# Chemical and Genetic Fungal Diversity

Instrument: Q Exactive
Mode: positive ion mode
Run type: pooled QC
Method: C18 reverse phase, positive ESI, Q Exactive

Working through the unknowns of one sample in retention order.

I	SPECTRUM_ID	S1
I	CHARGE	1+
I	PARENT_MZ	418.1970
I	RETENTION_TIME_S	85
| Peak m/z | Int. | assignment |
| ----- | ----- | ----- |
| 194.0813 | 100 | C10H12NO3+ |
| 418.1985 | 55 | C21H28N3O6+ (precursor) |
| 134.0965 | 33 | C9H12N+ |
| 137.0234 | 27 | C7H5O3+ |
| 143.0817 | 17 | C6H11N2O2+ |
| 282.1815 | 13 | C14H24N3O3+ |
| 58.0654 | 11 | C3H8N+ |
| 320.1361 | 10 | C16H20N2O5+• |
| 195.0847 | 8 |  |
| 208.0969 | 8 | C11H14NO3+ |
| 115.0870 | 7 | C5H11N2O+ |
| 304.1659 | 6 | C16H22N3O3+ |
| 229.0913 | 6 |  |
| 72.0810 | 5 | C4H10N+ |
| 257.0700 | 5 |  |
| 219.1140 | 5 |  |
| 201.1134 | 5 |  |
| 238.1562 | 4 |  |
END
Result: Likely formula C21H27N3O6 ([M+H]+, ion C21H28N3O6+).
Possible structures for C21H27N3O6 [M+H]+ (probability): O=C(NCCCCNCCCNC(=O)c1cccc(O)c1O)c1cccc(O)c1O, p=0.31; mygalin, O=C(NCCCCNCCCNC(=O)c1cc(O)ccc1O)c1cc(O)ccc1O, p=0.14; CN(CCCNC(=O)c1cccc(O)c1O)CCCNC(=O)c1cccc(O)c1O (in silico), p=0.04; something else, p=0.51

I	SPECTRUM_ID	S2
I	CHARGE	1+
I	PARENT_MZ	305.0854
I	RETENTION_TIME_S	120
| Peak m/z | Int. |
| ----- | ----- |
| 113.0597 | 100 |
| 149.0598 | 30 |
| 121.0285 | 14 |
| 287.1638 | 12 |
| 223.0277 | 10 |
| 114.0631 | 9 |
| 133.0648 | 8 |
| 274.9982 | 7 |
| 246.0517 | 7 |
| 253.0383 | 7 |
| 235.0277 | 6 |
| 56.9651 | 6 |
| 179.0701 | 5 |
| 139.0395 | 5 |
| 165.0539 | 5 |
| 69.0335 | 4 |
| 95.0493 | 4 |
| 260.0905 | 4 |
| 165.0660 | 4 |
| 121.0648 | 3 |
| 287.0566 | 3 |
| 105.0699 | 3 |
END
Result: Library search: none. Formula: undetermined. By mass alone: 139.0395 C7H7O3+, 113.0597 C6H9O2+.

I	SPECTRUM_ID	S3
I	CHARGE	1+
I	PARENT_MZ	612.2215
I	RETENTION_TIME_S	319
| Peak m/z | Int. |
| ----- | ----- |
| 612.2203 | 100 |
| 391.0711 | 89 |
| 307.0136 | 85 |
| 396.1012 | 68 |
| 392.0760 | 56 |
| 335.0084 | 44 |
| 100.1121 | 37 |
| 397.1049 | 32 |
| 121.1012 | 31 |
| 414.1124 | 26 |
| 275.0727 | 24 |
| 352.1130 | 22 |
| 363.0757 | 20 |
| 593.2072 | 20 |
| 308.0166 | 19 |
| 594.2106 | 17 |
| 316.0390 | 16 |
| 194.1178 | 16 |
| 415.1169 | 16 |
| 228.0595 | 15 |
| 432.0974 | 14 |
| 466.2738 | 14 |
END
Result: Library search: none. Formula: undetermined. Mass differences fit H2O to 594.2106. By mass alone: 121.1012 C9H13+, 100.1121 C6H14N+.

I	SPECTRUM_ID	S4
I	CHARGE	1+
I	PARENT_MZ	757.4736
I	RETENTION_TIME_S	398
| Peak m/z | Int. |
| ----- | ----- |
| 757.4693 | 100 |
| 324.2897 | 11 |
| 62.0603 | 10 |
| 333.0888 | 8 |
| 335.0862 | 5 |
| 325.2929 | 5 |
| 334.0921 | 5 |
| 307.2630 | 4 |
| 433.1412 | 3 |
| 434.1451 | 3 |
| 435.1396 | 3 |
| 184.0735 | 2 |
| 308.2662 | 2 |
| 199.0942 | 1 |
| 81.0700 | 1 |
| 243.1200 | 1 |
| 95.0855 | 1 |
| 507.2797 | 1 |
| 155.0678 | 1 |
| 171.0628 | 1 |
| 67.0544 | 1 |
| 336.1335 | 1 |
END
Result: Tentative composition C38H70NaO13+. Another ion of the same compound would help confirm this.

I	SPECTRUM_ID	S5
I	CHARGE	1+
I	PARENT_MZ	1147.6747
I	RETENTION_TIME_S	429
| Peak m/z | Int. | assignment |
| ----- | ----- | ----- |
| 1147.6744 | 100 | C57H92N10NaO13+ (precursor) |
| 166.0863 | 3 | C9H12NO2+ |
| 431.2642 | 2 |  |
| 372.2249 | 2 |  |
| 544.3102 | 2 |  |
| 559.3212 | 2 |  |
| 1120.6790 | 1 |  |
| 739.3992 | 1 |  |
| 1119.6801 | 1 | C56H92N10NaO12+ loss of CO |
| 449.2390 | 1 |  |
| 937.5379 | 1 |  |
| 196.1205 | 1 | C10H16N2O2+• |
| 251.1755 | 1 | C14H23N2O2+ |
| 938.5390 | 1 |  |
| 742.4438 | 1 |  |
| 740.4007 | 1 |  |
| 254.1866 | 1 | C13H24N3O2+ |
| 141.1024 | 1 | C7H13N2O+ |
| 432.2666 | 1 |  |
| 1062.5721 | 1 | C51H79N10NaO13+• |
| 278.1482 | 1 |  |
| 545.3151 | 1 |  |
END
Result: Likely formula C57H92N10O13 ([M+Na]+, ion C57H92N10NaO13+). Another ion of the same compound would help confirm this.

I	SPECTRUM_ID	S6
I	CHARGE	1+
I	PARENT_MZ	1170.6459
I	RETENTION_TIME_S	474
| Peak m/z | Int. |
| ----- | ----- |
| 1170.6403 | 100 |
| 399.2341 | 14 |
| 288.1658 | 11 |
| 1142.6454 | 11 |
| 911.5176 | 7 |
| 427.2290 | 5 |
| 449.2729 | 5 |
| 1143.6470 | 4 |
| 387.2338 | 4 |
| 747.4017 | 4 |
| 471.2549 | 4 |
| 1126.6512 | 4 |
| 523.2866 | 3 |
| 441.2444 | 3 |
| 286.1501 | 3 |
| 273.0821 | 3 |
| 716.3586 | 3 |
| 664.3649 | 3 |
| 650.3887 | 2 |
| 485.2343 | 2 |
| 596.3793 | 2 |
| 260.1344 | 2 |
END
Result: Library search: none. Formula: undetermined.

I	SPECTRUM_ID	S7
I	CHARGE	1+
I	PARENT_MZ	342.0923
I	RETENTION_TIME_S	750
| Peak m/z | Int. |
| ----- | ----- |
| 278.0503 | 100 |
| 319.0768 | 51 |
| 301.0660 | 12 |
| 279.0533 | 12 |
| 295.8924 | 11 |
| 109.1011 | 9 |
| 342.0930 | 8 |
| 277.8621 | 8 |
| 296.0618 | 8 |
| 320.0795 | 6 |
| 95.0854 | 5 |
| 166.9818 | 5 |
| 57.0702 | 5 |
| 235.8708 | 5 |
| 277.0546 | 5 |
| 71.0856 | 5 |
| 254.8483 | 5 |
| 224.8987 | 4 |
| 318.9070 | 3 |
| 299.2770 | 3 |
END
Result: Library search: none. Formula: undetermined. By mass alone: 109.1011 C8H13+, 95.0854 C7H11+, 57.0702 C4H9+.
